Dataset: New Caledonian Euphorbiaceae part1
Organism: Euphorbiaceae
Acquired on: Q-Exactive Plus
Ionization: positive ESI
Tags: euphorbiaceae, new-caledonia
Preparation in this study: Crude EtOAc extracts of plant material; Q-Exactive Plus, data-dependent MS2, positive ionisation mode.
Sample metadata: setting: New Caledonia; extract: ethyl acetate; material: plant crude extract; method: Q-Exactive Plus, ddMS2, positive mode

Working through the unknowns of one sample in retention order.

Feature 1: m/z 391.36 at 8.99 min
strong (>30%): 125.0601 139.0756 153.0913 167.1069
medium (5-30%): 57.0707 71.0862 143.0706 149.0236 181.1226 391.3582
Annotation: Fragments with one fitting formula: 125.0601 C7H9O2+, 71.0862 C5H11+, 57.0707 C4H9+.

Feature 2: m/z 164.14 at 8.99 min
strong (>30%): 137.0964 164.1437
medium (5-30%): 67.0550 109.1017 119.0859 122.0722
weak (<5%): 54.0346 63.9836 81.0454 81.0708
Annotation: Unknown.

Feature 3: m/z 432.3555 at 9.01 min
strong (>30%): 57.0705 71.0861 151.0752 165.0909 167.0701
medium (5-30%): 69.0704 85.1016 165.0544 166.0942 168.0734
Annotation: Fragments with one fitting formula: 85.1016 C6H13+, 71.0861 C5H11+, 69.0704 C5H9+, 57.0705 C4H9+.

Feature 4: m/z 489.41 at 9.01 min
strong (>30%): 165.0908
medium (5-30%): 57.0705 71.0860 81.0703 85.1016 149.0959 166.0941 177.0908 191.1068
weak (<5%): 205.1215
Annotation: Ion formula probably C31H54NO3+. What was isolated is the M+1 isotope of that ion. (p = 0.55)

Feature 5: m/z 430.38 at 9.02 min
strong (>30%): 165.0908
medium (5-30%): 57.0705 71.0860 85.1016 149.0959 166.0941 167.0700 177.0908 191.1064 205.1219
Annotation: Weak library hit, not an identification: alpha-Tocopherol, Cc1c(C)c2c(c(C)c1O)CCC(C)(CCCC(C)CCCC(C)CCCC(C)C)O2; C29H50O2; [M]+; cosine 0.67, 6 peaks. Fragments with one fitting formula: 85.1016 C6H13+, 71.0860 C5H11+, 57.0705 C4H9+.

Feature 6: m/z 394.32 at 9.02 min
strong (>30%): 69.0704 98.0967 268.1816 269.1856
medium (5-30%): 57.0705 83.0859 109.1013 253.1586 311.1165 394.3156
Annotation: Fragments with one fitting formula: 109.1013 C8H13+, 98.0967 C6H12N+, 83.0859 C6H11+, 69.0704 C5H9+, 57.0705 C4H9+.

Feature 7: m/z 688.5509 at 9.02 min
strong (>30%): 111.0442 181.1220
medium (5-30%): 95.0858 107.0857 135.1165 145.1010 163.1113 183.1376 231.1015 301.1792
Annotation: Fragments with one fitting formula: 145.1010 C11H13+, 107.0857 C8H11+, 95.0858 C7H11+.

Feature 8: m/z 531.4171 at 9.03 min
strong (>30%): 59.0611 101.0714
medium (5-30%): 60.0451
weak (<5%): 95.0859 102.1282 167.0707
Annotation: Fragments with one fitting formula: 101.0714 C4H9N2O+, 60.0451 C2H6NO+, 59.0611 C2H7N2+.

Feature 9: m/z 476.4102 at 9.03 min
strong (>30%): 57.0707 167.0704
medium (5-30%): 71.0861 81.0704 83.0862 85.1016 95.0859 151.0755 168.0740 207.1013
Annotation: Fragments with one fitting formula: 95.0859 C7H11+, 85.1016 C6H13+, 83.0862 C6H11+, 81.0704 C6H9+, 71.0861 C5H11+, 57.0707 C4H9+.

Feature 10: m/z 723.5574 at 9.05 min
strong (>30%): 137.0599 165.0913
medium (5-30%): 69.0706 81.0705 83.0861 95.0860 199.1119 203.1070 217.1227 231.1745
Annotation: Fragments with one fitting formula: 95.0860 C7H11+, 83.0861 C6H11+, 81.0705 C6H9+, 69.0706 C5H9+.

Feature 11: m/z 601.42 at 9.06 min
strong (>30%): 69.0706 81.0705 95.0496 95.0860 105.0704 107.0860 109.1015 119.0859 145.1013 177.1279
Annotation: Fragments with one fitting formula: 145.1013 C11H13+, 119.0859 C9H11+, 109.1015 C8H13+, 107.0860 C8H11+, 105.0704 C8H9+, 95.0860 C7H11+, 95.0496 C6H7O+, 81.0705 C6H9+, 69.0706 C5H9+.

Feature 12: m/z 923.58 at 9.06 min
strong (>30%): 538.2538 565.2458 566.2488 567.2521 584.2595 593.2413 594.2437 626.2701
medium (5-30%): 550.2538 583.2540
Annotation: Ion formula probably C55H77N4O8+. What was isolated is the M+2 isotope of that ion. (p = 0.69)

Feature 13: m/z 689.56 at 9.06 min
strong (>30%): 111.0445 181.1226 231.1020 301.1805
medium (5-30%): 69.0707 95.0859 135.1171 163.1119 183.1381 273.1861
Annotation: Fragments with one fitting formula: 111.0445 C6H7O2+, 95.0859 C7H11+, 69.0707 C5H9+.

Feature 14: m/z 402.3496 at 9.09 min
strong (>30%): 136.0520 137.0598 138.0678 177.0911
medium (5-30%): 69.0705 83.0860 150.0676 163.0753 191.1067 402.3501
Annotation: Fragments with one fitting formula: 83.0860 C6H11+, 69.0705 C5H9+.

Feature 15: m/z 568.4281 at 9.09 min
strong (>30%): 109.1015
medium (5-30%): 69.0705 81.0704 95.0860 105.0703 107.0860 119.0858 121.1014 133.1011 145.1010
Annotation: Fragments with one fitting formula: 145.1010 C11H13+, 119.0858 C9H11+, 109.1015 C8H13+, 107.0860 C8H11+, 105.0703 C8H9+, 95.0860 C7H11+, 81.0704 C6H9+, 69.0705 C5H9+.

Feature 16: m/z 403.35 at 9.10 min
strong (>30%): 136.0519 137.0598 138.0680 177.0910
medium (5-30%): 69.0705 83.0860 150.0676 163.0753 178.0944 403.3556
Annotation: Fragments with one fitting formula: 83.0860 C6H11+, 69.0705 C5H9+.

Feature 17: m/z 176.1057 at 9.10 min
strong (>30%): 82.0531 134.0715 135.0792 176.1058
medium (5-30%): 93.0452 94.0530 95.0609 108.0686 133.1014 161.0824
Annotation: Unknown.

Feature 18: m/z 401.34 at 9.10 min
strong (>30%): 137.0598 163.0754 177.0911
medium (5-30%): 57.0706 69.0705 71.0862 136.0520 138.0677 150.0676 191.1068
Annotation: Fragments with one fitting formula: 71.0862 C5H11+, 69.0705 C5H9+, 57.0706 C4H9+.

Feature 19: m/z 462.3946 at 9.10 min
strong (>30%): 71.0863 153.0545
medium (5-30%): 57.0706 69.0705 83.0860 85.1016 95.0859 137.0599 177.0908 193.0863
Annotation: Fragments with one fitting formula: 95.0859 C7H11+, 85.1016 C6H13+, 83.0860 C6H11+, 71.0863 C5H11+, 69.0705 C5H9+, 57.0706 C4H9+.

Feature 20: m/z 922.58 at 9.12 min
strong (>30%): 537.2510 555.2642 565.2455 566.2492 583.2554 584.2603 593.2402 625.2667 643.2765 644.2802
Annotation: Ion formula probably C55H77N4O8+. What was isolated is the M+1 isotope of that ion. (p = 0.70)

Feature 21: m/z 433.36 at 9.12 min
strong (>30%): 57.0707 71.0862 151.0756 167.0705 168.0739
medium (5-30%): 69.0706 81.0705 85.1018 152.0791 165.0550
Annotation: Fragments with one fitting formula: 85.1018 C6H13+, 81.0705 C6H9+, 71.0862 C5H11+, 69.0706 C5H9+, 57.0707 C4H9+.

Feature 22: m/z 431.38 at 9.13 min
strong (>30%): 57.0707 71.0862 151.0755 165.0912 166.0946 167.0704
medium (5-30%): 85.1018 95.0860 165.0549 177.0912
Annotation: Ion formula probably C29H49O2+. What was isolated is the M+2 isotope of that ion. (p = 0.62)

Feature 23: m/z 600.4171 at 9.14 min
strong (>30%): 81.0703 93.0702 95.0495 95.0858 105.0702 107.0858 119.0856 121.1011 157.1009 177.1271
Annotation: Fragments with one fitting formula: 157.1009 C12H13+, 119.0856 C9H11+, 107.0858 C8H11+, 105.0702 C8H9+, 95.0858 C7H11+, 95.0495 C6H7O+, 93.0702 C7H9+, 81.0703 C6H9+.

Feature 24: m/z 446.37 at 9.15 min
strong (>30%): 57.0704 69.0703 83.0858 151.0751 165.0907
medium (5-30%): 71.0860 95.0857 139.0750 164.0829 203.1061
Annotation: Ion formula probably C29H49O3+. What was isolated is the M+1 isotope of that ion. (p = 0.64)

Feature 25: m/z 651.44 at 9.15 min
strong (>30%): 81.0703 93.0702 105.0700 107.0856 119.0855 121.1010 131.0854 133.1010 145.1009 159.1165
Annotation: Fragments with one fitting formula: 159.1165 C12H15+, 145.1009 C11H13+, 131.0854 C10H11+, 119.0855 C9H11+, 107.0856 C8H11+, 105.0700 C8H9+, 93.0702 C7H9+, 81.0703 C6H9+.

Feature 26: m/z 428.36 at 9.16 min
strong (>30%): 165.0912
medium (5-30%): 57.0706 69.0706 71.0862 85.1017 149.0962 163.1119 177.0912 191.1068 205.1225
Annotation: Fragments with one fitting formula: 85.1017 C6H13+, 71.0862 C5H11+, 69.0706 C5H9+, 57.0706 C4H9+.

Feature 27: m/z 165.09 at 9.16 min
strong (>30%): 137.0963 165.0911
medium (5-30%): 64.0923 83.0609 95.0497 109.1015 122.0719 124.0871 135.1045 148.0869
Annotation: Fragments with one fitting formula: 148.0869 C8H10N3+, 109.1015 C8H13+, 95.0497 C6H7O+.

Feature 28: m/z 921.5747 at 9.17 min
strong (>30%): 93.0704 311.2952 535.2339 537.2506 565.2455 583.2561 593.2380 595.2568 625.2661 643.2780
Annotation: Fragments with one fitting formula: 93.0704 C7H9+.

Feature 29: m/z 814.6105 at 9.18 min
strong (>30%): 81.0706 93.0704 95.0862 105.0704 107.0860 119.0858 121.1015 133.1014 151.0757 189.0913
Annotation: Fragments with one fitting formula: 119.0858 C9H11+, 107.0860 C8H11+, 105.0704 C8H9+, 95.0862 C7H11+, 93.0704 C7H9+, 81.0706 C6H9+.

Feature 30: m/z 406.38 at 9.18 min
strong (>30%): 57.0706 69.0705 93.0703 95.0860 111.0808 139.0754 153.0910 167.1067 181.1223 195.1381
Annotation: Fragments with one fitting formula: 111.0808 C7H11O+, 95.0860 C7H11+, 93.0703 C7H9+, 69.0705 C5H9+, 57.0706 C4H9+.
